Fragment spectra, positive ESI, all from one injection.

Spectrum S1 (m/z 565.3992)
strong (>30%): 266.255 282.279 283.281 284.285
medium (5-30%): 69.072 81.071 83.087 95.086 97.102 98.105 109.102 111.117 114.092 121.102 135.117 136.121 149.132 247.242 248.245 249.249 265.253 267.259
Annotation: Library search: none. No formula scored well. Fragments with one fitting formula: 121.102 C9H13+, 111.117 C8H15+, 109.102 C8H13+, 97.102 C7H13+, 95.086 C7H11+, 83.087 C6H11+, 81.071 C6H9+, 69.072 C5H9+. tR 8.9 min.

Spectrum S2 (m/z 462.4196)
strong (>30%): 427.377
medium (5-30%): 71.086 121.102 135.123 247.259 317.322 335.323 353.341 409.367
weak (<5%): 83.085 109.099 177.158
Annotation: Tentatively the lipid MG 23:0;O (C26H52O5, [M+NH4]+). A better scan would help confirm this. tR 8.9 min.
Assigned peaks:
- 71.086 = C5H11+
- 83.085 = C6H11+
- 121.102 = C9H13+
- 317.322 = C23H41+
- 353.341 = C23H45O2+
- 409.367 = C26H49O3+
- 427.377 = C26H51O4+

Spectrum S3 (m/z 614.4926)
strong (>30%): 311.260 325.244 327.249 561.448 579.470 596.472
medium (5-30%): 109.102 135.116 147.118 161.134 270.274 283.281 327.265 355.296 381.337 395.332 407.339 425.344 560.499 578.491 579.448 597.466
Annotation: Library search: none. No formula scored well. Mass differences fit NH3 to 597.466. Fragments with one fitting formula: 161.134 C12H17+, 147.118 C11H15+, 109.102 C8H13+. tR 9.0 min.

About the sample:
Source given for the study: unidentified soil organisms
MS platform: TripleTOF 5600
Run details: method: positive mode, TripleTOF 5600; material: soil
Project: Nitrogen deposition soil samples
